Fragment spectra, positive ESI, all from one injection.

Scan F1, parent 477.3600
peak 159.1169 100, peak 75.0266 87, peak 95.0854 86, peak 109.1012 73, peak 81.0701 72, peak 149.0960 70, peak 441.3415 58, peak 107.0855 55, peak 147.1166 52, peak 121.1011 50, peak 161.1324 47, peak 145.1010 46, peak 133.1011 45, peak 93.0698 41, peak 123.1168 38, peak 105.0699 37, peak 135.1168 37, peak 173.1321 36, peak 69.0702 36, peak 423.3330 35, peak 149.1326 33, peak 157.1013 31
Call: Fragments with one fitting formula: 173.1321 C13H17+, 161.1324 C12H17+, 159.1169 C12H15+, 157.1013 C12H13+, 149.1326 C11H17+, 147.1166 C11H15+, 145.1010 C11H13+, 135.1168 C10H15+, 123.1168 C9H15+, 109.1012 C8H13+, 107.0855 C8H11+, 105.0699 C8H9+, 95.0854 C7H11+, 93.0698 C7H9+, 81.0701 C6H9+, 69.0702 C5H9+. Candidate ion formulas, none certain: C26H53O5S+ (96% of fragment height). Observed at 4.1 min.

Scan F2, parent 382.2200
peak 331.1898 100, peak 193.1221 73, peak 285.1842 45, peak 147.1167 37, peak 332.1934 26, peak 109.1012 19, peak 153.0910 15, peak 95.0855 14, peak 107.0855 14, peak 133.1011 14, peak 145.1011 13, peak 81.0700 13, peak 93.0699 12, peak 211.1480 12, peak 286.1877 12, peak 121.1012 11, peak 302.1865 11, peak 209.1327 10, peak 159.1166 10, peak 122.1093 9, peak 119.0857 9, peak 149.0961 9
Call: C20H32NO6+; most likely C20H28O6 as [M+NH4]+. No structure assigned. Observed at 4.2 min.
Assigned peaks: 81.0700 C6H9+ | 93.0699 C7H9+ | 95.0855 C7H11+ | 107.0855 C8H11+ | 109.1012 C8H13+ | 119.0857 C9H11+ | 145.1011 C11H13+ | 147.1167 C11H15+ | 149.0961 C10H13O+ | 153.0910 C9H13O2+ | 159.1166 C12H15+ | 193.1221 C12H17O2+ | 209.1327 C16H17+ | 285.1842 C19H25O2+ (loss of CH7NO4) | 302.1865 C19H26O3+•

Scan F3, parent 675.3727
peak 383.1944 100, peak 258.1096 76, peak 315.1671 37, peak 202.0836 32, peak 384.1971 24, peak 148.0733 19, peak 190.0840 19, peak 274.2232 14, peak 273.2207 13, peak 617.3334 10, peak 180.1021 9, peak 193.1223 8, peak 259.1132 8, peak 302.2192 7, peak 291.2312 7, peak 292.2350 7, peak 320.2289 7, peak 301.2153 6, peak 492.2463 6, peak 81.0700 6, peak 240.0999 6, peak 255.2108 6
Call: Fragments with one fitting formula: 81.0700 C6H9+. Observed at 4.3 min.

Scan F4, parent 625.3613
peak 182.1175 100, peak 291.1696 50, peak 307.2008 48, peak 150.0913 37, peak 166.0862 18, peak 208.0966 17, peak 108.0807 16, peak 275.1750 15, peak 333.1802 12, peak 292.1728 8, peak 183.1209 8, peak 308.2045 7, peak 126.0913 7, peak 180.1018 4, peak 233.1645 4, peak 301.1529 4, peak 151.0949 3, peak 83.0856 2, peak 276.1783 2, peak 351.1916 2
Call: Tentative composition C34H49N4O7+. Observed at 4.3 min.
Assigned peaks: 108.0807 C7H10N+ | 126.0913 C7H12NO+ | 150.0913 C9H12NO+ | 166.0862 C9H12NO2+ | 180.1018 C10H14NO2+ | 182.1175 C10H16NO2+ | 208.0966 C11H14NO3+ | 233.1645 C14H21N2O+ | 275.1750 C16H23N2O2+ | 291.1696 C16H23N2O3+ | 307.2008 C17H27N2O3+ | 333.1802 C18H25N2O4+

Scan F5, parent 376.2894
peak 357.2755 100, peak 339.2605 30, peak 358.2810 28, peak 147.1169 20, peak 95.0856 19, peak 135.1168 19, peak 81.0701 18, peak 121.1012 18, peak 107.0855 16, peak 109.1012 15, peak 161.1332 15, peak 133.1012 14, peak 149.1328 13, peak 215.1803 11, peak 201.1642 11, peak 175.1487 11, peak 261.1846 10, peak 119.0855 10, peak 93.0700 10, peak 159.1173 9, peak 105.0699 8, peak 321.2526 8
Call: Fragments with one fitting formula: 161.1332 C12H17+, 159.1173 C12H15+, 149.1328 C11H17+, 147.1169 C11H15+, 135.1168 C10H15+, 119.0855 C9H11+, 109.1012 C8H13+, 107.0855 C8H11+, 105.0699 C8H9+, 95.0856 C7H11+, 93.0700 C7H9+, 81.0701 C6H9+. Observed at 4.6 min.

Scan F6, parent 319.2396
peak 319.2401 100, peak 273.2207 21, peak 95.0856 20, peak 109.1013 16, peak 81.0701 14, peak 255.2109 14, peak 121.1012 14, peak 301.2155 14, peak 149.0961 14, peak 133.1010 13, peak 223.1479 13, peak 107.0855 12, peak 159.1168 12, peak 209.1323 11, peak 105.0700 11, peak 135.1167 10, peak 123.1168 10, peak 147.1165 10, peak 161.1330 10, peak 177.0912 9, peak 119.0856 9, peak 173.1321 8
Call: Tentative composition C24H31+. The call may need more than this one scan. Observed at 4.6 min.
Assigned peaks: 81.0701 C6H9+ | 95.0856 C7H11+ | 105.0700 C8H9+ | 107.0855 C8H11+ | 109.1013 C8H13+ | 119.0856 C9H11+ | 123.1168 C9H15+ | 135.1167 C10H15+ | 147.1165 C11H15+ | 159.1168 C12H15+ | 161.1330 C12H17+ | 173.1321 C13H17+ | 209.1323 C16H17+ | 223.1479 C17H19+ (loss of C7H12) | 255.2109 C19H27+ (loss of C5H4) | 319.2401 C24H31+ precursor

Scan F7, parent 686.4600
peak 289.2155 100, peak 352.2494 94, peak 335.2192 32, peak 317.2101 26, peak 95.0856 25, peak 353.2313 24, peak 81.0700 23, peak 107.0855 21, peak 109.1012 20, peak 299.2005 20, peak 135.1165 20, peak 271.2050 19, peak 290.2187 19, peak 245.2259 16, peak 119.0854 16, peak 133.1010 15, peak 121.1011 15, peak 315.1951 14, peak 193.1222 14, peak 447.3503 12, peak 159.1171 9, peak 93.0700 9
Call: Fragments with one fitting formula: 159.1171 C12H15+, 135.1165 C10H15+, 119.0854 C9H11+, 109.1012 C8H13+, 107.0855 C8H11+, 95.0856 C7H11+, 93.0700 C7H9+, 81.0700 C6H9+. Observed at 4.9 min.

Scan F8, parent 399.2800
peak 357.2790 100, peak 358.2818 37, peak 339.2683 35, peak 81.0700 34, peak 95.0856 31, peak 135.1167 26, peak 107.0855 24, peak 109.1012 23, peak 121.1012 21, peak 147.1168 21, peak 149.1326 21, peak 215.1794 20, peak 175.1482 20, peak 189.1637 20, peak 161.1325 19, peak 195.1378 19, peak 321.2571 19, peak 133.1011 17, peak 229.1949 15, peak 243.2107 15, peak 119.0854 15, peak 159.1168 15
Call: Fragments with one fitting formula: 161.1325 C12H17+, 159.1168 C12H15+, 149.1326 C11H17+, 147.1168 C11H15+, 135.1167 C10H15+, 119.0854 C9H11+, 109.1012 C8H13+, 107.0855 C8H11+, 95.0856 C7H11+, 81.0700 C6H9+. Observed at 4.9 min.

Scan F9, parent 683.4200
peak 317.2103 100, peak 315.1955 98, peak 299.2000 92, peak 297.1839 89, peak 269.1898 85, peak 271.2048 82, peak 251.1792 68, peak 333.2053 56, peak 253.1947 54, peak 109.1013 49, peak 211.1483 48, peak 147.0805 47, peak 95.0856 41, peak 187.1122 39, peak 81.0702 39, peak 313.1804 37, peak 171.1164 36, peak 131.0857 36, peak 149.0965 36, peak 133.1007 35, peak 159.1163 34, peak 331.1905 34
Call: Fragments with one fitting formula: 171.1164 C13H15+, 159.1163 C12H15+, 149.0965 C10H13O+, 131.0857 C10H11+, 109.1013 C8H13+, 95.0856 C7H11+, 81.0702 C6H9+. Candidate ion formulas, none certain: C33H63O14+ (100% of fragment height). Observed at 5.1 min.

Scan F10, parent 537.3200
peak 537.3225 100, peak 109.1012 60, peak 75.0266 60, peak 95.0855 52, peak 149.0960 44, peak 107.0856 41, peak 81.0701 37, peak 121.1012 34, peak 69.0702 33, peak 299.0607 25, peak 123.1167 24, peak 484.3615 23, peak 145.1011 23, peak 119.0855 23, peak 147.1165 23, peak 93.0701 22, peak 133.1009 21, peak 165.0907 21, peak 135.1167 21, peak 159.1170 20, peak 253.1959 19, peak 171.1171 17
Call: Fragments with one fitting formula: 171.1171 C13H15+, 159.1170 C12H15+, 147.1165 C11H15+, 145.1011 C11H13+, 135.1167 C10H15+, 123.1167 C9H15+, 119.0855 C9H11+, 109.1012 C8H13+, 107.0856 C8H11+, 95.0855 C7H11+, 93.0701 C7H9+, 81.0701 C6H9+, 69.0702 C5H9+. Observed at 5.1 min.

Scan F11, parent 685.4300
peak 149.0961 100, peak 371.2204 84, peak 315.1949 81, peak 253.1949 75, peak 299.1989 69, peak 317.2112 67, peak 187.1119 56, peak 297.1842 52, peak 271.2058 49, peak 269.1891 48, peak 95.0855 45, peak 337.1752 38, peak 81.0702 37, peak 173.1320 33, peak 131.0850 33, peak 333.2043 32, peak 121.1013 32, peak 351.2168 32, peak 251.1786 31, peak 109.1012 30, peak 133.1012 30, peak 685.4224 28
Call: Candidate ion formulas, none certain: C40H61O9+ (96% of fragment height). If right, neutral C40H60O9, [M+H]+. If C40H61O9+: fragments: 371.2204 C23H31O4+, 351.2168 C20H31O5+, 333.2043 C20H29O4+, 317.2112 C20H29O3+, 315.1949 C20H27O3+, 299.1989 C20H27O2+, 297.1842 C20H25O2+, 271.2058 C19H27O+, 269.1891 C19H25O+, 253.1949 C19H25+, 251.1786 C19H23+, 187.1119 C13H15O+, 173.1320 C13H17+, 149.0961 C10H13O+, 131.0850 C10H11+, 109.1012 C8H13+, 95.0855 C7H11+, 81.0702 C6H9+. Observed at 5.1 min.

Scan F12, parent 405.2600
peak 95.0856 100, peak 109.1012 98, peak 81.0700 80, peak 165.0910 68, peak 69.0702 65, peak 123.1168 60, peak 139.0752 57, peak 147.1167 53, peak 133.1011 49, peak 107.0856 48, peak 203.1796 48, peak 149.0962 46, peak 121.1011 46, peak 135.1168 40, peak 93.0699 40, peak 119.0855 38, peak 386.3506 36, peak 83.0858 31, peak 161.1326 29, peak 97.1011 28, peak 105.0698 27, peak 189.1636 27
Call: Fragments with one fitting formula: 161.1326 C12H17+, 149.0962 C10H13O+, 147.1167 C11H15+, 135.1168 C10H15+, 123.1168 C9H15+, 119.0855 C9H11+, 109.1012 C8H13+, 107.0856 C8H11+, 105.0698 C8H9+, 97.1011 C7H13+, 95.0856 C7H11+, 93.0699 C7H9+, 83.0858 C6H11+, 81.0700 C6H9+, 69.0702 C5H9+. Candidate ion formulas, none certain: C19H37N2O7+ (96% of fragment height). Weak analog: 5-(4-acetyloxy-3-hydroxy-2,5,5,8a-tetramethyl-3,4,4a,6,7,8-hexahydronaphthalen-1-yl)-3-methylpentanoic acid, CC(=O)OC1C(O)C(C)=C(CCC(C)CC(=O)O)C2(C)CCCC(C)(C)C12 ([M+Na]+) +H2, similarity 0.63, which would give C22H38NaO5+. Observed at 5.1 min.

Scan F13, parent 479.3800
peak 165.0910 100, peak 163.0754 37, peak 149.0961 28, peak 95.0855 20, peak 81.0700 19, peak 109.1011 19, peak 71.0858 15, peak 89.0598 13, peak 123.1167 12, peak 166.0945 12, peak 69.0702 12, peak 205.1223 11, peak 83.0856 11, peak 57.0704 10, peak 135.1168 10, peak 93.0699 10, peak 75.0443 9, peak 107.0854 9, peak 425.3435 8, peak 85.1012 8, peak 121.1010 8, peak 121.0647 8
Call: Fragments with one fitting formula: 135.1168 C10H15+, 123.1167 C9H15+, 109.1011 C8H13+, 107.0854 C8H11+, 95.0855 C7H11+, 93.0699 C7H9+, 89.0598 C4H9O2+, 85.1012 C6H13+, 83.0856 C6H11+, 81.0700 C6H9+, 75.0443 C3H7O2+, 71.0858 C5H11+, 69.0702 C5H9+, 57.0704 C4H9+. Observed at 5.3 min.

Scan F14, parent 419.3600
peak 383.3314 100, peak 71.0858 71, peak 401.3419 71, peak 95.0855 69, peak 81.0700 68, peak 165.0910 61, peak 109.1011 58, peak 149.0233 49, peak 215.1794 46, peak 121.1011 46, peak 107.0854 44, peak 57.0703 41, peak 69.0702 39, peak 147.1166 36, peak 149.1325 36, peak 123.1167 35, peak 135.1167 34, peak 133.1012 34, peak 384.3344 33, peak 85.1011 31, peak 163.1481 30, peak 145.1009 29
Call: Fragments with one fitting formula: 163.1481 C12H19+, 149.1325 C11H17+, 147.1166 C11H15+, 145.1009 C11H13+, 135.1167 C10H15+, 123.1167 C9H15+, 109.1011 C8H13+, 107.0854 C8H11+, 95.0855 C7H11+, 85.1011 C6H13+, 81.0700 C6H9+, 71.0858 C5H11+, 69.0702 C5H9+, 57.0703 C4H9+. Observed at 5.3 min.

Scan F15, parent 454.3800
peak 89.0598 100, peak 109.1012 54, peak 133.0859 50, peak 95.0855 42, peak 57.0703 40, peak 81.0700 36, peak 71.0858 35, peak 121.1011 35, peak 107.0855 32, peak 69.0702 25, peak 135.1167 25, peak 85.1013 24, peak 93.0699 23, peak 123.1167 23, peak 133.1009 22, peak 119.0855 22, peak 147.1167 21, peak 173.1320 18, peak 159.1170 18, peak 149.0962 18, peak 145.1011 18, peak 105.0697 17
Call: Fragments with one fitting formula: 173.1320 C13H17+, 159.1170 C12H15+, 147.1167 C11H15+, 145.1011 C11H13+, 135.1167 C10H15+, 123.1167 C9H15+, 119.0855 C9H11+, 109.1012 C8H13+, 107.0855 C8H11+, 105.0697 C8H9+, 95.0855 C7H11+, 93.0699 C7H9+, 89.0598 C4H9O2+, 85.1013 C6H13+, 81.0700 C6H9+, 71.0858 C5H11+, 69.0702 C5H9+, 57.0703 C4H9+. Possible markers: 89.0598 (polyethylene glycol unit). Observed at 5.4 min.

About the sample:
Organism: Rattus norvegicus
Instrument: Q Exactive
Study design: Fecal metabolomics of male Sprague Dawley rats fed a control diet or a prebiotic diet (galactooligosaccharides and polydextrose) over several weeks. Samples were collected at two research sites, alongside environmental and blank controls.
Run details: material: feces
Title: ONR RatStudy
Accession: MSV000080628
